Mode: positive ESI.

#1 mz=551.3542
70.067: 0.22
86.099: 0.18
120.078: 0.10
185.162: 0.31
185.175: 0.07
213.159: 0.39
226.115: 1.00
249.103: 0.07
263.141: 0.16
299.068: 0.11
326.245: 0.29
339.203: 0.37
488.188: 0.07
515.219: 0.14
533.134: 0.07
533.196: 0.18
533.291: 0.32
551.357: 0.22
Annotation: Tentative composition C27H47N6O6+. (p = 0.57). It comes off at 746 s.
Fragment ions: 213.159 = C11H21N2O2+; 226.115 = C5H16N5O5+; 249.103 = C16H13N2O+; 339.203 = C16H27N4O4+; 551.357 = C27H47N6O6+ (precursor)

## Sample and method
Source given for the study: vinegar
Mass spectrometer: Agilent 5977B,  TripleTOF5600
Sample metadata: material: commercial vinegar
Dataset: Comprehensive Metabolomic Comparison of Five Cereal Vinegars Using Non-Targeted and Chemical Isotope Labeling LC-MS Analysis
Tags: GC-MS, LC-MS
